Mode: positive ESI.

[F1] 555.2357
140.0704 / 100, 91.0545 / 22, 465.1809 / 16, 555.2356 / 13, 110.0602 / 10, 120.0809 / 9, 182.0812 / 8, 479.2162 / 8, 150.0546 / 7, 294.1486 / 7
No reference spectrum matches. No formula scored well. By mass alone: 120.0809 C8H10N+, 110.0602 C6H8NO+, 91.0545 C7H7+. Retention time: 3.0 min.

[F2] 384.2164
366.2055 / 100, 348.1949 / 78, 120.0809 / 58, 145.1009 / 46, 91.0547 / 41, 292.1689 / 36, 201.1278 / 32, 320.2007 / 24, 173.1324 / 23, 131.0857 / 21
Ion formula C23H30NO4+; adduct and structure open. Confidence 0.99. Retention time: 3.0 min.
Peak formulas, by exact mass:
  m/z 320.2007 C22H26NO+
  m/z 201.1278 C14H17O+
  m/z 173.1324 C13H17+
  m/z 145.1009 C11H13+
  m/z 131.0857 C10H11+
  m/z 120.0809 C8H10N+
  m/z 91.0547 C7H7+

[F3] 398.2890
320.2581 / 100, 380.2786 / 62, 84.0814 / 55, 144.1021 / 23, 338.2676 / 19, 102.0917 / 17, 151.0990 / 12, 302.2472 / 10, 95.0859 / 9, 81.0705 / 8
Ion C22H40NO5+, likely [M+H]+ of C22H39NO5; structure open. Confidence 0.72. Retention time: 2.9 min.
Peak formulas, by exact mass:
  m/z 320.2581 C20H34NO2+
  m/z 151.0990 C9H13NO+•
  m/z 144.1021 C7H14NO2+
  m/z 102.0917 C5H12NO+
  m/z 95.0859 C7H11+
  m/z 84.0814 C5H10N+
  m/z 81.0705 C6H9+

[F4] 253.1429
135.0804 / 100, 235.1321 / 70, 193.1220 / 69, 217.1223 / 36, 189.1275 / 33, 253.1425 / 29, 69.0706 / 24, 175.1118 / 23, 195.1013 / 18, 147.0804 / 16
Ion C14H21O4+, likely [M+H]+ of C14H20O4; structure open. Confidence 0.89. Retention time: 2.9 min.
Peak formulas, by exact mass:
  m/z 253.1425 precursor
  m/z 217.1223 C14H17O2+
  m/z 195.1013 C11H15O3+
  m/z 193.1220 C12H17O2+
  m/z 189.1275 C13H17O+
  m/z 175.1118 C12H15O+
  m/z 147.0804 C10H11O+
  m/z 135.0804 C9H11O+
  m/z 69.0706 C5H9+

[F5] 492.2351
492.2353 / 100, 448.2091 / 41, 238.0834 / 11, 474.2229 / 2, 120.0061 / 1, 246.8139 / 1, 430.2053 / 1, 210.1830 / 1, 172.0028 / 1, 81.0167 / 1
Ion C27H35NNaO6+, likely [M+Na]+ of C27H35NO6; structure open. This ion alone may not settle the call. Confidence 0.79. Retention time: 2.9 min.
Peak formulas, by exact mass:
  m/z 492.2353 precursor
  m/z 448.2091 C25H31NNaO5+
  m/z 238.0834 C12H14O5+•

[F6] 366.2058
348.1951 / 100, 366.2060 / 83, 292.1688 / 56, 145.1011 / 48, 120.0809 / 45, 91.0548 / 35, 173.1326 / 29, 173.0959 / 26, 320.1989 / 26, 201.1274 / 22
Ion formula C23H28NO3+; adduct and structure open. Confidence 0.99. Retention time: 3.0 min.
Peak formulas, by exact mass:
  m/z 366.2060 precursor
  m/z 201.1274 C14H17O+
  m/z 173.1326 C13H17+
  m/z 173.0959 C12H13O+
  m/z 145.1011 C11H13+
  m/z 120.0809 C8H10N+
  m/z 91.0548 C7H7+

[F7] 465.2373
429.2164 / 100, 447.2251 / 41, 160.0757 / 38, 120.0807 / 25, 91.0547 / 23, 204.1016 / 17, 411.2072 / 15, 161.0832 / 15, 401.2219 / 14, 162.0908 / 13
Ion C27H33N2O5+, likely [M+H]+ of C27H32N2O5; structure open. Confidence 0.96. Retention time: 3.0 min.
Peak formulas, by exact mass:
  m/z 411.2072 C27H27N2O2+
  m/z 401.2219 C26H29N2O2+
  m/z 204.1016 C12H14NO2+
  m/z 162.0908 C10H12NO+
  m/z 161.0832 C10H11NO+•
  m/z 160.0757 C10H10NO+
  m/z 120.0807 C8H10N+
  m/z 91.0547 C7H7+

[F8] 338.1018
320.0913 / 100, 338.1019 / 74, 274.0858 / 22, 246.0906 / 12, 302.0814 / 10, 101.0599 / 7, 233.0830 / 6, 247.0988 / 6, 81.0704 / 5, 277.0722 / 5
Ion C19H16NO5+, likely [M+H]+ of C19H15NO5; structure open. Confidence 0.85. Retention time: 2.9 min.
Peak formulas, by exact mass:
  m/z 338.1019 precursor
  m/z 320.0913 C19H14NO4+
  m/z 302.0814 C19H12NO3+
  m/z 274.0858 C18H12NO2+
  m/z 101.0599 C5H9O2+
  m/z 81.0704 C6H9+

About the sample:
Organism: Solanum tuberosum
Instrument: Orbitrap
Extract: methanol with 1% acetic acid
Material: tuber skin (periderm)
MassIVE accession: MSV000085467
